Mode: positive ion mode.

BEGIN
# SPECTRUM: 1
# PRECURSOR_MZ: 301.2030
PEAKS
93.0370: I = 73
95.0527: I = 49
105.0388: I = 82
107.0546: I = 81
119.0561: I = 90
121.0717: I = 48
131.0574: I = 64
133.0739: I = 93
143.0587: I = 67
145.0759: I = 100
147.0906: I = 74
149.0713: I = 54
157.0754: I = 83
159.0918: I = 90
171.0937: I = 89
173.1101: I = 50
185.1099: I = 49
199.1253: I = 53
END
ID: Low-mass fragments fit 159.0918 C10H11N2+, 157.0754 C10H9N2+, 145.0759 C9H9N2+. Retention 4.5 min.

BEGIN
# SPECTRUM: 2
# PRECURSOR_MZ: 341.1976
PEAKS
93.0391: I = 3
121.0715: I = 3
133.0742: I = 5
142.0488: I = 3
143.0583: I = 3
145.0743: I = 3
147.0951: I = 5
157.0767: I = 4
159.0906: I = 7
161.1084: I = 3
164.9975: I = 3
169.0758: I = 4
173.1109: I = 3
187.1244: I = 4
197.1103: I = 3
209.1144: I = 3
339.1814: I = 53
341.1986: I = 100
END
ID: Candidate ion formulas, none certain: C19H25N4O2+ (score 0.26, explains 34%). Retention 4.5 min.

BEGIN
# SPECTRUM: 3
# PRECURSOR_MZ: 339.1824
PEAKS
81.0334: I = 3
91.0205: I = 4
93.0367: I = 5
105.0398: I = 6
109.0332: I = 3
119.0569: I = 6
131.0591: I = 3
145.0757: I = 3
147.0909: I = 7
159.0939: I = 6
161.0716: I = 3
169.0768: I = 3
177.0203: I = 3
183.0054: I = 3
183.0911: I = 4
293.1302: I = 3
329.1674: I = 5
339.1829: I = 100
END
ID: Low-mass fragments fit 145.0757 C9H9N2+, 81.0334 C5H5O+. Retention 4.5 min.

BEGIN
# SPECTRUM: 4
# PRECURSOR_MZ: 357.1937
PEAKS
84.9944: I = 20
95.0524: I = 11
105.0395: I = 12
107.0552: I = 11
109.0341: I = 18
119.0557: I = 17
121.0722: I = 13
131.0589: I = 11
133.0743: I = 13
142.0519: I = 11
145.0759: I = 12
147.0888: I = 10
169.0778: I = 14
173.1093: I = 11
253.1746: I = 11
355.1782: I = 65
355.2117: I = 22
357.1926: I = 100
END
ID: Low-mass fragments fit 145.0759 C9H9N2+. Retention 4.5 min.

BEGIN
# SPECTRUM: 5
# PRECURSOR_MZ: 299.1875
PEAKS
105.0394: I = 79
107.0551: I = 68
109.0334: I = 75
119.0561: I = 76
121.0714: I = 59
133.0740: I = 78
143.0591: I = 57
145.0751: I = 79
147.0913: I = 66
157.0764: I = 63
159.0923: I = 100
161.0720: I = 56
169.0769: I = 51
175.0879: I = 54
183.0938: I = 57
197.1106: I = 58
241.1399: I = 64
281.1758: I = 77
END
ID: Losses from the precursor: H2O to 281.1758. Low-mass fragments fit 159.0923 C10H11N2+, 157.0764 C10H9N2+, 147.0913 C9H11N2+. Retention 4.5 min.

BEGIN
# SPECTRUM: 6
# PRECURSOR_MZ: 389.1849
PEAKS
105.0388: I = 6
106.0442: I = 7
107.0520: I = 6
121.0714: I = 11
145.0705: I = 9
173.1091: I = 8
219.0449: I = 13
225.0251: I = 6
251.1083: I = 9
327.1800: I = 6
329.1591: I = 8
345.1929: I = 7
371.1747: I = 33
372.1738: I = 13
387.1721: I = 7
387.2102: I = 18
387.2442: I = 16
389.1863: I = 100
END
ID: Losses from the precursor: H2O to 371.1747. Retention 4.6 min.

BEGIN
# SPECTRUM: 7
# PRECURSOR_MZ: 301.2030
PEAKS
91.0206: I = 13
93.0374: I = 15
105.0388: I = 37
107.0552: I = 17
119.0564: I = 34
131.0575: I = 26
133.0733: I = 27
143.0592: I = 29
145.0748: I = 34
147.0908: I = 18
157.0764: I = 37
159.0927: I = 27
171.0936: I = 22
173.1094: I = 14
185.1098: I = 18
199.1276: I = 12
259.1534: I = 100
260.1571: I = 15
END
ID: Low-mass fragments fit 157.0764 C10H9N2+. Retention 4.6 min.

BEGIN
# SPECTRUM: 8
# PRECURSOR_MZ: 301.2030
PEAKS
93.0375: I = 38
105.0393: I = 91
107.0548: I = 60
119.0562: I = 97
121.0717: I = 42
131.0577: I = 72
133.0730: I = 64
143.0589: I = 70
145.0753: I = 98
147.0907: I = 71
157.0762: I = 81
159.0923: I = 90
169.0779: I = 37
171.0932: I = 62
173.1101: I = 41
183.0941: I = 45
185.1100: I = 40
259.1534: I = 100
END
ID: Low-mass fragments fit 159.0923 C10H11N2+, 157.0762 C10H9N2+. Retention 4.6 min.

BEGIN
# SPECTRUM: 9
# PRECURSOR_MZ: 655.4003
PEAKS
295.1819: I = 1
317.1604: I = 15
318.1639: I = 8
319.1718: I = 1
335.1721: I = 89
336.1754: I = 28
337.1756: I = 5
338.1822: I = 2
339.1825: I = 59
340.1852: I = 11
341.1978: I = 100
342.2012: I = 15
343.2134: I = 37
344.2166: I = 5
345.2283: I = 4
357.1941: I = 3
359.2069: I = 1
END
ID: Best ion formula, uncertain: C40H56NaO6+. Retention 4.6 min.

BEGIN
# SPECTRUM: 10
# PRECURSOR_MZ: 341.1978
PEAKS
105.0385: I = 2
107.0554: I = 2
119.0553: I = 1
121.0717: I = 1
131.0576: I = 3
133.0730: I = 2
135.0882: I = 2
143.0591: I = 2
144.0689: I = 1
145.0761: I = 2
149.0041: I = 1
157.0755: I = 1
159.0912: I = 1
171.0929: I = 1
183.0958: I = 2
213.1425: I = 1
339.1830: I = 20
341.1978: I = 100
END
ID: Best ion formula, uncertain: C18H29O6+. Possibly formed in the source. Retention 4.6 min.

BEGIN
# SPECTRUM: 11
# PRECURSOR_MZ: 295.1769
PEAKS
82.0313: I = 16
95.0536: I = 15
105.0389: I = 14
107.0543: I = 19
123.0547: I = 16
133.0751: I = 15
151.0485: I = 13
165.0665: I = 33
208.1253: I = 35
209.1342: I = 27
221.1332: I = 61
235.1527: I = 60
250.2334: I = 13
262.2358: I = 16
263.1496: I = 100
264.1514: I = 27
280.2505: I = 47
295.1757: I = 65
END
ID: Losses from the precursor: CH4O to 263.1496. Retention 4.7 min.

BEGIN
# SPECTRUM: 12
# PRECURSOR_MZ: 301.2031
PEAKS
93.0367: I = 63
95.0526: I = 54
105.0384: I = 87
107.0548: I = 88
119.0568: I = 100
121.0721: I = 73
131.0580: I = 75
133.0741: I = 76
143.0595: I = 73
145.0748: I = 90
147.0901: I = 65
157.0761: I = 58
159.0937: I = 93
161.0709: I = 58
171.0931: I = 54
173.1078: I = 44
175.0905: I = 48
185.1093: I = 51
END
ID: Low-mass fragments fit 173.1078 C11H13N2+, 157.0761 C10H9N2+. Retention 4.7 min.

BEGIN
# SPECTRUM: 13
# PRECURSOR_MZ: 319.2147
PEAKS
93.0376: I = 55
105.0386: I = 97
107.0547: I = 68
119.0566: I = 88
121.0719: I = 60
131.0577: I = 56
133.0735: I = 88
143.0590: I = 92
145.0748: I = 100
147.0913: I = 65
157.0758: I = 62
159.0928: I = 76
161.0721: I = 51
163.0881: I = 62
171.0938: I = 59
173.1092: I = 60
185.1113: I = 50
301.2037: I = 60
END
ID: Losses from the precursor: H2O to 301.2037. Low-mass fragments fit 157.0758 C10H9N2+, 147.0913 C9H11N2+. Retention 4.7 min.

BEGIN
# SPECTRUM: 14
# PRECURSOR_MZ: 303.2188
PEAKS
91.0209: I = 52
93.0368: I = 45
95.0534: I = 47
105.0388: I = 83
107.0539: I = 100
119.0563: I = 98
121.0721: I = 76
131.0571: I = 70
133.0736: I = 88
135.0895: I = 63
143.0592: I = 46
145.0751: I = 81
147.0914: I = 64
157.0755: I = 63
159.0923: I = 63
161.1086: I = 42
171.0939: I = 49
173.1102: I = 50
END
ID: Low-mass fragments fit 157.0755 C10H9N2+, 147.0914 C9H11N2+. Retention 4.8 min.

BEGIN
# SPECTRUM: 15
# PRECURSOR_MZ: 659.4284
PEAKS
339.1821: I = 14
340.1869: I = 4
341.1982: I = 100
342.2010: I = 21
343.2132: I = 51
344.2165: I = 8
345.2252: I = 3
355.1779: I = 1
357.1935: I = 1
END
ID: Best ion formula, uncertain: C40H60NaO6+. This ion alone may not settle the call. Retention 4.8 min.

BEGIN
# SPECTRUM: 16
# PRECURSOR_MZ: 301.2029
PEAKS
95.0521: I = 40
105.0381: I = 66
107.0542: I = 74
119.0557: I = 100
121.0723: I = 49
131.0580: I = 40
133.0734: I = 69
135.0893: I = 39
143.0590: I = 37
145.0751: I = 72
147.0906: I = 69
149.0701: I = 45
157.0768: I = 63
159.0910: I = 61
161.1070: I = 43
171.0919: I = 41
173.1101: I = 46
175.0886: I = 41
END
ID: Low-mass fragments fit 171.0919 C11H11N2+, 161.1070 C10H13N2+. Retention 4.8 min.

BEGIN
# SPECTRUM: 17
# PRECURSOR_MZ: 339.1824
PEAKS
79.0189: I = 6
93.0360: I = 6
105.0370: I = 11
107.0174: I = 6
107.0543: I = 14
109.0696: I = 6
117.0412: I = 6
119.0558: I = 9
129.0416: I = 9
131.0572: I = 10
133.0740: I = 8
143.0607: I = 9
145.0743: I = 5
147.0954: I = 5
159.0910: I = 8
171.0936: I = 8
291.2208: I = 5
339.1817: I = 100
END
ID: Best ion formula, uncertain: C18H27O6+. Possibly formed in the source. Retention 4.8 min.

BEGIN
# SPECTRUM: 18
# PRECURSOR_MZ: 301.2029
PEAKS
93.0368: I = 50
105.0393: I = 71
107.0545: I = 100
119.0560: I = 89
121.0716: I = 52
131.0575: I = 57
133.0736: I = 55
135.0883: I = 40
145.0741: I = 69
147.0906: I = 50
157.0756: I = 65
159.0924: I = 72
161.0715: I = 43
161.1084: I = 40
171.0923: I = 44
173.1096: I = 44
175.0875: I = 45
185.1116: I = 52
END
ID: Low-mass fragments fit 157.0756 C10H9N2+. Retention 4.8 min.

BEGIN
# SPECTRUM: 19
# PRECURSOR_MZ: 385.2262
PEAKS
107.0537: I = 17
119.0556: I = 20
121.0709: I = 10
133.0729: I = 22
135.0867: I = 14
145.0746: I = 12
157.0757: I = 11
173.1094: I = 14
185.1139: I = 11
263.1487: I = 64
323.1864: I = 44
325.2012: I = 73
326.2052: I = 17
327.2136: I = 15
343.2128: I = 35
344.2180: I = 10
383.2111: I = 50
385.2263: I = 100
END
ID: Low-mass fragments fit 157.0757 C10H9N2+. Retention 4.8 min.

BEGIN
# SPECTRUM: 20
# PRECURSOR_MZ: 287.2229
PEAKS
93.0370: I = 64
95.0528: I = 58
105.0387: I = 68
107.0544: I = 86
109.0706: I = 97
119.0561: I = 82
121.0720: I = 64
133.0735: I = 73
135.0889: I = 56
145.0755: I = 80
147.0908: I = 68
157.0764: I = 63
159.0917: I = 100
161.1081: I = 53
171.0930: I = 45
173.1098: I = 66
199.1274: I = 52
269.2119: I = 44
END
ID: Losses from the precursor: H2O to 269.2119. Low-mass fragments fit 159.0917 C10H11N2+, 157.0764 C10H9N2+, 145.0755 C9H9N2+. Retention 4.8 min.

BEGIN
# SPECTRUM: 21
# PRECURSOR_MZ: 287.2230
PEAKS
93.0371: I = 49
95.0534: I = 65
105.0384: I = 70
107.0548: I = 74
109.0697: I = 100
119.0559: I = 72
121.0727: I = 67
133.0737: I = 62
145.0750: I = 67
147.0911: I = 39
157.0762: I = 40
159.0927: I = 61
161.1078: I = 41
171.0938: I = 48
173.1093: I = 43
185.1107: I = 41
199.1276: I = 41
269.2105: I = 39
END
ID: Low-mass fragments fit 161.1078 C10H13N2+, 157.0762 C10H9N2+, 147.0911 C9H11N2+. Retention 4.9 min.

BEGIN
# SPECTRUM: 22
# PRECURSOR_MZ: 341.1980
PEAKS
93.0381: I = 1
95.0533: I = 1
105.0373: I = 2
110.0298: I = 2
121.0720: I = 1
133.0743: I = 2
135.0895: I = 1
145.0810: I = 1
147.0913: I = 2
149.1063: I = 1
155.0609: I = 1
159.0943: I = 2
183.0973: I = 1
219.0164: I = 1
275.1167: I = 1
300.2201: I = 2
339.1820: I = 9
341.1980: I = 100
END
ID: Low-mass fragments fit 155.0609 C10H7N2+, 147.0913 C9H11N2+. Candidate ion formulas, none certain: C19H25N4O2+ (score 0.08, explains 31%). Retention 4.9 min.

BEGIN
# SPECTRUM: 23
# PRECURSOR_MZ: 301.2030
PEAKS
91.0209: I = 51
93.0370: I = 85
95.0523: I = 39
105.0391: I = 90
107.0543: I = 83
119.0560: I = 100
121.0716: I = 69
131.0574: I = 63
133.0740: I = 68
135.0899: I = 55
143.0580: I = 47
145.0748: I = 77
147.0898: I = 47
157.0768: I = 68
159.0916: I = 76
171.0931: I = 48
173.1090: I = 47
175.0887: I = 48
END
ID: Low-mass fragments fit 159.0916 C10H11N2+. Retention 4.9 min.

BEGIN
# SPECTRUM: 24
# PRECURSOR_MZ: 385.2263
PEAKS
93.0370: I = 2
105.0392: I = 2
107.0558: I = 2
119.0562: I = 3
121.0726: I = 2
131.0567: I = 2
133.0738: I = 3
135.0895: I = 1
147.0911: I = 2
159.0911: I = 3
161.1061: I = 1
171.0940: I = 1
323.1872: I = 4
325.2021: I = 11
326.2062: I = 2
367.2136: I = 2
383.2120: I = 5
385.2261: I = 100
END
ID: Low-mass fragments fit 147.0911 C9H11N2+. Retention 4.9 min.

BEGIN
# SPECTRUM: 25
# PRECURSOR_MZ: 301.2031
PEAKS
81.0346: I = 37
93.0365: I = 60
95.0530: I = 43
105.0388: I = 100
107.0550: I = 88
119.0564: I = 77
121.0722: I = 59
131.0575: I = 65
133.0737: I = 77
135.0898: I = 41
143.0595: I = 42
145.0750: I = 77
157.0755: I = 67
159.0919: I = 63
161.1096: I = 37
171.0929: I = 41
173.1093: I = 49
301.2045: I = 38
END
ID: Low-mass fragments fit 159.0919 C10H11N2+, 157.0755 C10H9N2+. Retention 4.9 min.

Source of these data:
Organism: Sarcophyton glaucum
Mass spectrometer: maXis
Setting: Short Drop-Off
Extract: dichloromethane-methanol (1:1)
Strain: S. glaucum clade F
Latitude and longitude as deposited: 7.27 N, 134.53 E
Method: C18 reverse phase, ESI positive, maXis
Material: soft coral crude extract
Dataset: Sarcophyton coral samples from Palau
